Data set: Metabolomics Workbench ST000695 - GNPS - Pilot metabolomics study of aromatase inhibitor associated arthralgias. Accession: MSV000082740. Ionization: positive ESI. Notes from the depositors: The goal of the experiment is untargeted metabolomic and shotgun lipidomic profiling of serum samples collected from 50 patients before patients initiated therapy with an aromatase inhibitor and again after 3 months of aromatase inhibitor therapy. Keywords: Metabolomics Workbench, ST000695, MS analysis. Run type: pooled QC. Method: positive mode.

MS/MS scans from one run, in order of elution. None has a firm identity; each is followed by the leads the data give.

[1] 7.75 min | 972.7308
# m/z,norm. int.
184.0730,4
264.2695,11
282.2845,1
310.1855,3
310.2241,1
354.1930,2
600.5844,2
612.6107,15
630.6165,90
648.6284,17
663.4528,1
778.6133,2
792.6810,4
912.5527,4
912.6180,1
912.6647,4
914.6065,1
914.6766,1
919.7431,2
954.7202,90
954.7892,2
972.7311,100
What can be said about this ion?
A weak lead: Hex2Cer 42:2;O2, C54H101NO13, [M+H]+. Estimated probability 0.57.
Annotated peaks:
972.7311: precursor
954.7202: C54H100NO12+ loss of H2O
648.6284: C42H82NO3+
630.6165: C42H80NO2+
612.6107: C42H78NO+
264.2695: C18H34N+

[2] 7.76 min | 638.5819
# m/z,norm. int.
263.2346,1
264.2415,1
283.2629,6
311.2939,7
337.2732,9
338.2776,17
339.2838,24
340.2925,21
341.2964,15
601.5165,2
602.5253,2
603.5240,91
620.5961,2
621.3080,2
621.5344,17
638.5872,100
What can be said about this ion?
Best ion formula, uncertain: C40H77O5+. What was isolated is the M+1 isotope of that ion.

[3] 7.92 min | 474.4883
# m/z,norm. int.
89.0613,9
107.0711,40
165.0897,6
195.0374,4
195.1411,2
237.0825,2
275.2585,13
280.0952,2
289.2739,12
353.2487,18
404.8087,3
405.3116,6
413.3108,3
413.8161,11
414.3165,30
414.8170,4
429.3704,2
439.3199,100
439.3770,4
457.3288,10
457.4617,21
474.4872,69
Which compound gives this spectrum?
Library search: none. No formula scored well. Losses from the precursor: NH3 to 457.4617. By mass alone: 107.0711 C4H11O3+.

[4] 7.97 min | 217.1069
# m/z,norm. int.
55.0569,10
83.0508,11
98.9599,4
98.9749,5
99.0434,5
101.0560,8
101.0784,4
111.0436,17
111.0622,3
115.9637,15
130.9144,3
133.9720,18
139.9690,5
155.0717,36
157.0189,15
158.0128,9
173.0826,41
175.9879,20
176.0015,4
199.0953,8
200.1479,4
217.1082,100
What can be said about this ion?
Best ion formula, uncertain: C10H17O5+. The call may need more than this one scan.

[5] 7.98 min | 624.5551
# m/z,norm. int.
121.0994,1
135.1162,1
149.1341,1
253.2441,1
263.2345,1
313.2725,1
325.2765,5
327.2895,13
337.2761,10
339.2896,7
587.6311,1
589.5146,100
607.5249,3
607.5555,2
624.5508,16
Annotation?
Composition C38H74NO5+; not identified further. This scan alone may not settle the call.

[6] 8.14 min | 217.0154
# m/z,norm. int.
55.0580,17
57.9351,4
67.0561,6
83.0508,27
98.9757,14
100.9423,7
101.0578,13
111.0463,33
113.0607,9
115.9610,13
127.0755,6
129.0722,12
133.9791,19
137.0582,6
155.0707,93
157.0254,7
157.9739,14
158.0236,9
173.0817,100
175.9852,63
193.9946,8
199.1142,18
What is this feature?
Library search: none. No formula scored well.

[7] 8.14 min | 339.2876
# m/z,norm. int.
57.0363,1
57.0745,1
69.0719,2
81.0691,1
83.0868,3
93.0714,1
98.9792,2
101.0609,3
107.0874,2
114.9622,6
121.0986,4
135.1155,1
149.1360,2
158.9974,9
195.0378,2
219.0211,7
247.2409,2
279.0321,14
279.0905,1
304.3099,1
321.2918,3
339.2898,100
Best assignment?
Composition C21H39O3+; not identified further. Possibly formed in the source.

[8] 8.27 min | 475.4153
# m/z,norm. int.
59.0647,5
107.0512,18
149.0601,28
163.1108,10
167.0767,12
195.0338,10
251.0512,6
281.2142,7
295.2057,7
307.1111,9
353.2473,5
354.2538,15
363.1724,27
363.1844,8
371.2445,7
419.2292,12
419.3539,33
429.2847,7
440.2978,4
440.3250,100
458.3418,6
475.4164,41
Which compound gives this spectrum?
Composition C31H55O3+; not identified further. This scan alone may not settle the call.

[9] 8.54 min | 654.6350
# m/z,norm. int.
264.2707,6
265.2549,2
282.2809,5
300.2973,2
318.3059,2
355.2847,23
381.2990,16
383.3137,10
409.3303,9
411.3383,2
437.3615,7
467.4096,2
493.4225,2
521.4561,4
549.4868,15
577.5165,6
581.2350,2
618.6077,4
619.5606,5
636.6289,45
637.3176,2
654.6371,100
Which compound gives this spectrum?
Best ion formula, uncertain: C41H84NO4+. This scan alone may not settle the call.

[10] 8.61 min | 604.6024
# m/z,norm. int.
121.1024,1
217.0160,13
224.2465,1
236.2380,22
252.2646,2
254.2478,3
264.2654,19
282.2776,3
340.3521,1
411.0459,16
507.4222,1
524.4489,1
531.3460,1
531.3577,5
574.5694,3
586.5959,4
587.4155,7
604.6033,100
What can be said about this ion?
Composition C40H78NO2+; not identified further. This scan alone may not settle the call.

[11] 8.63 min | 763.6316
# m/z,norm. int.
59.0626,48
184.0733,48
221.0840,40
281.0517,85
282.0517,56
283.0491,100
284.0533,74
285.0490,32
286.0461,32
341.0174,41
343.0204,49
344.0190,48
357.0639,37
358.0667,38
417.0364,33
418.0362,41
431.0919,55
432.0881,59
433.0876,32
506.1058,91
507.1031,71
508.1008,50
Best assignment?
Best ion formula, uncertain: C42H88N2O7P+.

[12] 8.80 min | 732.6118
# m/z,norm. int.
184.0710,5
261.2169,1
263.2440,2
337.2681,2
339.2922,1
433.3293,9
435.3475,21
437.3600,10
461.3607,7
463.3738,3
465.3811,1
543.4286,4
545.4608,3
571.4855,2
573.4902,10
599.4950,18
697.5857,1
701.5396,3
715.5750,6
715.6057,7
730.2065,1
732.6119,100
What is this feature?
Best ion formula, uncertain: C45H82NO6+. This scan alone may not settle the call.

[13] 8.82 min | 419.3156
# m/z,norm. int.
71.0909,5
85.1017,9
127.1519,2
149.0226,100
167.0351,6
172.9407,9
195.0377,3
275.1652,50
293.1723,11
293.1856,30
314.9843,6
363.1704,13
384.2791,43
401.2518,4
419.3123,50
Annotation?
Composition C26H43O4+; not identified further. Likely class: Benzene and substituted derivatives. This scan alone may not settle the call. Estimated probability 0.98.
Ranked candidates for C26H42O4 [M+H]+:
21% Diisononyl phthalate, CC(C)CCCCCCOC(=O)c1ccccc1C(=O)OCCCCCCC(C)C
4% Octyl decyl phthalate, CCCCCCCCCCOC(=O)c1ccccc1C(=O)OCCCCCCCC
75% other
Annotated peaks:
419.3123: precursor
275.1652: C17H23O3+ loss of C9H20O
149.0226: C8H5O3+
85.1017: C6H13+

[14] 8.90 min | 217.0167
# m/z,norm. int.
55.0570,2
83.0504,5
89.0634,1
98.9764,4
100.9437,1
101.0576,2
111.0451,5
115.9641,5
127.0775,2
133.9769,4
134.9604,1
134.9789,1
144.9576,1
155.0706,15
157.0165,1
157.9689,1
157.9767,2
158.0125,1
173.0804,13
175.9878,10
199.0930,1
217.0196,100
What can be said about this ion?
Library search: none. No formula scored well. By mass alone: 111.0451 C6H7O2+.

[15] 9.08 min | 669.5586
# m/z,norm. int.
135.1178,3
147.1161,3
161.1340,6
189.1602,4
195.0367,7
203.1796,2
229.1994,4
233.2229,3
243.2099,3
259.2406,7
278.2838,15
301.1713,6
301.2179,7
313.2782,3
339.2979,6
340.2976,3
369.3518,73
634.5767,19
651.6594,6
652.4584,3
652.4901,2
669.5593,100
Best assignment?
Ion C47H73O2+, likely [M+H]+ of C47H72O2; structure open. This scan alone may not settle the call. Estimated probability 0.72.
Ranked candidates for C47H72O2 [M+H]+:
18% CC(C=CC1=C(C)CCCC1(C)C)=CC=CC(C)=CC(=O)OC1CCC2(C)C(=CCC3C2CCC2(C)C(C(C)CCCC(C)C)CCC32)C1
8% CC(C=CC1=C(C)CCCC1(C)C)=CC=CC(C)=CC(=O)OC1CCC2(C)C(=CCC3C4CC(C(C)CCCC(C)C)CC4(C)CCC32)C1
74% other
Annotated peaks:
669.5593: precursor
369.3518: C27H45+
301.2179: C20H29O2+
243.2099: C18H27+
135.1178: C10H15+
